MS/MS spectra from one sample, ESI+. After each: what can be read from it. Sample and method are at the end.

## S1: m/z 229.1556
20-100%: 84.0804 [C5H10N+], 116.0694 [C5H10NO2+], 86.0960 [C5H12N+], 129.1013 [C6H13N2O+]. 5-20%: 138.1190, 158.0840, 181.1332 [C10H17N2O+ (loss of CH4O2)], 84.0446 [C4H6NO+], 108.0440 [C6H6NO+], 141.1031 [C7H13N2O+ (loss of C4H8O2)], 131.1080 [C7H15O2+ (loss of C4H6N2O)], 111.0910 [C6H11N2+], 120.0798 [C8H10N+], 134.1540.
Best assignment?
Tentative composition C11H21N2O3+. Class: Carboxylic acids and derivatives. It comes off at 141 s.

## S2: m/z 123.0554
20-100%: 123.0551 [C6H7N2O+ (precursor)], 80.0495 [C5H6N+ (loss of HNCO)]. 5-20%: 96.0447 [C5H6NO+ (loss of HCN)], 78.0343 [C5H4N+ (loss of CH3NO)]. 0-5%: 81.0532, 106.0262.
What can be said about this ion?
Likely Nicotinamide, NC(=O)c1cccnc1 (C6H6N2O, [M+H]+). Class: Pyridines and derivatives. It comes off at 80 s.
Possible structures for C6H6N2O [M+H]+ (probability): Nicotinamide, NC(=O)c1cccnc1 90%; other 10%

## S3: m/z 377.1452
20-100%: 243.0866, 172.0872 [C10H10N3+], 198.0653 [C11H8N3O+], 377.1472 [C17H21N4O6+ (precursor)], 84.0815 [C5H10N+], 216.0789. 5-20%: 145.0752 [C9H9N2+], 129.1026 [C6H13N2O+], 120.0812 [C8H10N+], 244.0909, 86.0955 [C5H12N+], 173.0893, 130.0629, 103.0528 [C8H7+].
Best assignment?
Likely Riboflavin, Cc1cc2nc3c(=O)[nH]c(=O)nc-3n(CC(O)C(O)C(O)CO)c2cc1C (C17H20N4O6, [M+H]+). Class: Pteridines and derivatives. It comes off at 144 s.
Possible structures for C17H20N4O6 [M+H]+ (probability): Riboflavin, Cc1cc2nc3c(=O)[nH]c(=O)nc-3n(CC(O)C(O)C(O)CO)c2cc1C 85%; other 15%

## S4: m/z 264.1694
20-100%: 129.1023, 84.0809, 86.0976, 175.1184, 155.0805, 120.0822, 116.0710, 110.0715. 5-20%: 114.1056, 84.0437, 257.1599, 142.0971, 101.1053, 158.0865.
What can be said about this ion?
Fragments with one fitting formula: 116.0710 C5H10NO2+, 86.0976 C5H12N+, 84.0809 C5H10N+. It comes off at 140 s.

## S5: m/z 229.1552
20-100%: 84.0803 [C5H10N+], 116.0703 [C5H10NO2+], 86.0963 [C5H12N+], 129.1024 [C6H13N2O+]. 5-20%: 83.0629, 229.1538 [C11H21N2O3+ (precursor)], 133.0879, 85.0902, 120.0861, 209.1252, 125.0704 [C6H9N2O+], 110.0678, 82.0698, 130.1016.
Annotation?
Likely formula C11H20N2O3 ([M+H]+, ion C11H21N2O3+). Class: Carboxylic acids and derivatives. It comes off at 140 s.

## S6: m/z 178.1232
20-100%: 91.0539 [C7H7+ (loss of C4H9NO)], 178.1213 [C11H16NO+ (precursor)], 119.0508. 5-20%: 103.0570, 137.0843, 133.0332, 120.0793 [C8H10N+ (loss of C3H6O)], 84.9473, 84.0723, 90.9482, 111.0613, 107.9507. 0-5%: 107.0585.
Which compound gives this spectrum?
Likely formula C11H15NO ([M+H]+, ion C11H16NO+). It comes off at 138 s.

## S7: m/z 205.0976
20-100%: 146.0604 [C9H8NO+ (loss of C2H5NO)], 118.0645 [C8H8N+ from *c1c[nH]c2ccccc12], 144.0807 [C10H10N+ (loss of CH3NO2)], 130.0643 [C9H8N+ indolylmethyl (quinolinium)], 188.0706 [C11H10NO2+ (loss of NH3)], 98.9773, 159.0919 [C10H11N2+ tryptophan immonium], 143.0671. 5-20%: 170.0581, 134.9986, 132.0835, 115.0542 [C9H7+ (loss of C2H6N2O2)], 97.0080, 117.0512.
Annotation?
Likely Tryptophan, NC(Cc1c[nH]c2ccccc12)C(=O)O (C11H12N2O2, [M+H]+). Class: Indoles and derivatives. It comes off at 119 s.
Possible structures for C11H12N2O2 [M+H]+ (probability): Tryptophan, NC(Cc1c[nH]c2ccccc12)C(=O)O 76%; other 24%

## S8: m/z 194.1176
20-100%: 84.0808 [C5H10N+], 107.0492 [C7H7O+ (loss of C4H9NO)], 135.0422. 5-20%: 120.0839, 91.0540 [C7H7+], 112.1151, 142.0230, 112.0762 [C6H10NO+ (loss of C5H6O)], 125.1019, 99.0640, 107.0853 [C8H11+ (loss of C3H5NO2)], 79.0532 [C6H7+], 153.0977, 165.1315.
Identity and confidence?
Likely formula C11H15NO2 ([M+H]+, ion C11H16NO2+). It comes off at 137 s.

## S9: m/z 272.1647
20-100%: 84.0809 [C5H10N+], 86.0970 [C5H12N+], 84.0448 [C4H6NO+], 129.1022. 5-20%: 110.0682, 112.0878, 130.0966, 120.0782, 102.0561 [C4H8NO2+], 147.1143, 85.0850, 97.0764, 140.0754, 176.0826.
What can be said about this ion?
Likely formula C17H21NO2 ([M+H]+, ion C17H22NO2+). It comes off at 137 s.

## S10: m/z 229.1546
20-100%: 86.0963 [C5H12N+], 84.0805 [C5H10N+], 116.0703 [C5H10NO2+], 110.0717. 5-20%: 229.1517, 129.0997, 119.0495 [C8H7O+], 136.9547, 152.0773, 83.0572, 118.9500, 130.0954, 126.0513, 210.1247.
Best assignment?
Likely formula C11H20N2O3 ([M+H]+, ion C11H21N2O3+). Class: Carboxylic acids and derivatives. It comes off at 138 s.

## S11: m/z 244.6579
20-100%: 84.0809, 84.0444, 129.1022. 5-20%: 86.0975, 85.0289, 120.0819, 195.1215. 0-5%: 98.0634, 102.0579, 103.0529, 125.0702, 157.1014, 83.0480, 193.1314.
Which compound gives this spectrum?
No confident match or formula. It comes off at 141 s.

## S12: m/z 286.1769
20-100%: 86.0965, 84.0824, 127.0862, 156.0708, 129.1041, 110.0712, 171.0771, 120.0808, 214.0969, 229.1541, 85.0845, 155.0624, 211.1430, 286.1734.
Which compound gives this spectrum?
Losses from the precursor: C2H5NO2 to 211.1430. Fragments with one fitting formula: 120.0808 C8H10N+, 86.0965 C5H12N+. It comes off at 141 s.

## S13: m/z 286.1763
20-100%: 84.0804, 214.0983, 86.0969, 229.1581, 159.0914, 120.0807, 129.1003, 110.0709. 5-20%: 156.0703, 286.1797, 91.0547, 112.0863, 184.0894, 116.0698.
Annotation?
Fragments with one fitting formula: 120.0807 C8H10N+, 116.0698 C5H10NO2+, 91.0547 C7H7+, 86.0969 C5H12N+, 84.0804 C5H10N+. It comes off at 140 s.

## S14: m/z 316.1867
20-100%: 84.0806 [C5H10N+], 129.1025 [C6H13N2O+], 84.0451 [C4H6NO+], 110.0715 [C5H8N3+], 86.0961 [C5H12N+]. 5-20%: 120.0798 [C8H10N+], 85.0847, 141.1023 [C7H13N2O+], 83.0595 [C4H7N2+], 226.1532 [C11H20N3O2+ (loss of C3H6O3)], 136.0602 [C4H10NO4+], 229.1537 [C11H21N2O3+ (loss of C3H5NO2)], 93.0445 [C5H5N2+], 115.0865 [C5H11N2O+].
Identity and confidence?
Tentative composition C14H26N3O5+. Class: Carboxylic acids and derivatives. It comes off at 137 s.

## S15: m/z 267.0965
20-100%: 120.0450 [C7H6NO+], 92.0498 [C6H6N+], 137.0439 [C4H9O5+], 190.9625, 172.9557. 5-20%: 80.8969, 121.0446, 143.0834, 84.0800 [C5H10N+], 159.0858, 134.9948, 90.9504, 226.9641, 148.9880.
What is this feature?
Likely formula C12H14N2O5 ([M+H]+, ion C12H15N2O5+). A better scan would help confirm this. It comes off at 75 s.
Possible structures for C12H14N2O5 [M+H]+ (probability): Aminobenzoyl-glutamate, Nc1ccc(C(=O)NC(CCC(=O)O)C(=O)O)cc1 35%; other 65%

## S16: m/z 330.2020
20-100%: 84.0808 [C5H10N+], 129.1033 [C6H13N2O+], 86.0960 [C5H12N+], 229.1529 [C11H21N2O3+]. 5-20%: 110.0718 [C5H8N3+], 84.0440 [C4H6NO+], 120.0825, 217.1196 [C9H17N2O4+], 199.1098, 85.0482, 98.0608 [C5H8NO+], 330.2057 [C15H28N3O5+ (precursor)], 127.0862 [C6H11N2O+], 201.1201.
Which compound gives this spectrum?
Tentative composition C15H28N3O5+. It comes off at 141 s.

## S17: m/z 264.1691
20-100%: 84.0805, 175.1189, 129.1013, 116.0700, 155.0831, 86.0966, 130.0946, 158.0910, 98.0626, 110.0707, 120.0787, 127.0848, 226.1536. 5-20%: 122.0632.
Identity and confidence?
Fragments with one fitting formula: 116.0700 C5H10NO2+, 86.0966 C5H12N+, 84.0805 C5H10N+. It comes off at 139 s.

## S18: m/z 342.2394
20-100%: 229.1555 [C11H21N2O3+], 86.0961 [C5H12N+], 342.2378 [C17H32N3O4+ (precursor)]. 5-20%: 183.1513, 120.0808 [C8H10N+], 84.0802 [C5H10N+], 114.0921 [C6H12NO+], 98.0591 [C5H8NO+], 263.1605. 0-5%: 155.0807 [C7H11N2O2+], 214.1183 [C9H16N3O3+], 86.0128, 212.1506, 214.0374.
Which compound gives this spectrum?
[M+H]+ of C17H31N3O4; a weak lead is Leu-Pro-Ile, CCC(C)C(NC(=O)C1CCCN1C(=O)C(N)CC(C)C)C(=O)O or something close to it. It comes off at 147 s.
Possible structures for C17H31N3O4 [M+H]+ (probability): diprotin A, CCC(C)C(N)C(=O)N1CCCC1C(=O)NC(C(=O)O)C(C)CC 10%; Leu-Pro-Ile, CCC(C)C(NC(=O)C1CCCN1C(=O)C(N)CC(C)C)C(=O)O 3%; other 87%

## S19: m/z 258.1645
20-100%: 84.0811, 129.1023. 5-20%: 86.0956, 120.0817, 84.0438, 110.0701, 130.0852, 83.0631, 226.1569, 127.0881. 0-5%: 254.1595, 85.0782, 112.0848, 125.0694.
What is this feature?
Fragments with one fitting formula: 86.0956 C5H12N+, 84.0811 C5H10N+. It comes off at 137 s.

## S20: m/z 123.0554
20-100%: 123.0552 [C6H7N2O+ (precursor)], 80.0496 [C5H6N+ (loss of HNCO)]. 5-20%: 78.0337 [C5H4N+ (loss of CH3NO)], 106.0283 [C6H4NO+ (loss of NH3)]. 0-5%: 96.0427, 81.0590, 79.0403.
Annotation?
Likely Nicotinamide, NC(=O)c1cccnc1 (C6H6N2O, [M+H]+). Class: Pyridines and derivatives. It comes off at 78 s.
Possible structures for C6H6N2O [M+H]+ (probability): Nicotinamide, NC(=O)c1cccnc1 90%; other 10%

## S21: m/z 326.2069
20-100%: 84.0804 [C5H10N+], 86.0973 [C5H12N+], 129.1012 [C6H13N2O+], 120.0803 [C8H10N+], 110.0719 [C5H8N3+], 213.1258. 5-20%: 103.0538 [C8H7+], 84.0454 [C4H6NO+], 326.2042 [C16H28N3O4+ (precursor)], 83.0612 [C4H7N2+], 116.0713 [C5H10NO2+], 229.1557 [C11H21N2O3+ (loss of C5H7NO)], 87.1001, 247.1138.
What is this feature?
Likely formula C16H27N3O4 ([M+H]+, ion C16H28N3O4+). A better scan would help confirm this. It comes off at 142 s.
Possible structures for C16H27N3O4 [M+H]+ (probability): Ile-Pro-Pro, CCC(C)C(N)C(=O)N1CCCC1C(=O)N1CCCC1C(=O)O 28%; Leu-Pro-Pro, CC(C)CC(N)C(=O)N1CCCC1C(=O)N1CCCC1C(=O)O 17%; other 55%

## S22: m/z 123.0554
20-100%: 123.0555 [C6H7N2O+ (precursor)], 80.0492 [C5H6N+ (loss of HNCO)]. 5-20%: 96.0451 [C5H6NO+ (loss of HCN)], 106.0302 [C6H4NO+ (loss of NH3)], 78.0340 [C5H4N+ (loss of CH3NO)]. 0-5%: 81.0531.
Best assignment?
Likely Nicotinamide, NC(=O)c1cccnc1 (C6H6N2O, [M+H]+). Class: Pyridines and derivatives. It comes off at 114 s.
Possible structures for C6H6N2O [M+H]+ (probability): Nicotinamide, NC(=O)c1cccnc1 90%; other 10%

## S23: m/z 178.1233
20-100%: 91.0537 [C7H7+ (loss of C4H9NO)], 119.0492 [C8H7O+ (loss of C3H9N)], 178.1232 [C11H16NO+ (precursor)]. 5-20%: 129.1035, 92.0572, 111.0568, 136.9387, 132.9545, 130.9689, 112.0201, 141.1006, 120.0529, 107.0836, 133.0098.
Annotation?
Composition C11H16NO+; not identified further. A better scan would help confirm this. It comes off at 136 s.

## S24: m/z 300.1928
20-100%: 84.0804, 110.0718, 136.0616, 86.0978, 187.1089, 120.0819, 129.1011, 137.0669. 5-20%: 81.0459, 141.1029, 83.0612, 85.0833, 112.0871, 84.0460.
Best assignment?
Tentative formulas, best first: C12H31NO5P+ (69% of fragment height); C14H26N3O4+ (78% of fragment height). Fragments with one fitting formula: 86.0978 C5H12N+, 84.0804 C5H10N+, 83.0612 C4H7N2+, 81.0459 C4H5N2+. It comes off at 141 s.

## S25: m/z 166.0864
20-100%: 120.0808 [C8H10N+ phenylalanine immonium], 103.0543 [C8H7+ (loss of CH5NO2)], 84.9605. 5-20%: 121.0812, 95.0507, 116.9640, 109.0796, 105.0451, 124.0865, 93.9513. 0-5%: 91.0528 [C7H7+ benzyl/tropylium], 118.0666, 102.8648, 103.0346.
Best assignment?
Likely Phenylalanine, NC(Cc1ccccc1)C(=O)O (C9H11NO2, [M+H]+). A better scan would help confirm this. It comes off at 99 s.
Possible structures for C9H11NO2 [M+H]+ (probability): Phenylalanine, NC(Cc1ccccc1)C(=O)O 76%; other 24%

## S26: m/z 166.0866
20-100%: 120.0816 [C8H10N+ phenylalanine immonium], 103.0551 [C8H7+ (loss of CH5NO2)]. 5-20%: 84.9606, 121.0863, 79.0559, 166.0852 [C9H12NO2+ (precursor)]. 0-5%: 125.0715, 104.0569, 124.0884, 105.0664, 131.0507, 148.1153, 129.0749, 139.0154.
Which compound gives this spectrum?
Likely Phenylalanine, NC(Cc1ccccc1)C(=O)O (C9H11NO2, [M+H]+). A better scan would help confirm this. It comes off at 97 s.
Possible structures for C9H11NO2 [M+H]+ (probability): Phenylalanine, NC(Cc1ccccc1)C(=O)O 76%; other 24%

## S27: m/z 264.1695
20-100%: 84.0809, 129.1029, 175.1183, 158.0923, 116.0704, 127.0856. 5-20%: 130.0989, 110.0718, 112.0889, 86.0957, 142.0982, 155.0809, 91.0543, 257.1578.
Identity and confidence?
Fragments with one fitting formula: 116.0704 C5H10NO2+, 91.0543 C7H7+, 86.0957 C5H12N+, 84.0809 C5H10N+. It comes off at 138 s.

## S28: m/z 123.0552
20-100%: 123.0549 [C6H7N2O+ (precursor)], 80.0494 [C5H6N+ (loss of HNCO)]. 5-20%: 78.0344 [C5H4N+ (loss of CH3NO)], 96.0453 [C5H6NO+ (loss of HCN)]. 0-5%: 106.0298 [C6H4NO+ (loss of NH3)], 81.0520.
Identity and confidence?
Likely Nicotinamide, NC(=O)c1cccnc1 (C6H6N2O, [M+H]+). Class: Pyridines and derivatives. It comes off at 96 s.
Possible structures for C6H6N2O [M+H]+ (probability): Nicotinamide, NC(=O)c1cccnc1 90%; other 10%

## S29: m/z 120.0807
20-100%: 103.0547 [C8H7+ (loss of NH3)], 120.0805 [C8H10N+ (precursor)], 105.0434, 91.0526. 5-20%: 97.0077, 92.0576, 75.0255, 77.0386 [C6H5+ (loss of C2H5N)], 84.9569, 95.0486, 106.0495, 118.0633. 0-5%: 104.0536.
Which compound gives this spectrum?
Composition C8H10N+; not identified further. A better scan would help confirm this. It comes off at 75 s.

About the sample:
Species: Mus musculus
MS platform: maXis
Title: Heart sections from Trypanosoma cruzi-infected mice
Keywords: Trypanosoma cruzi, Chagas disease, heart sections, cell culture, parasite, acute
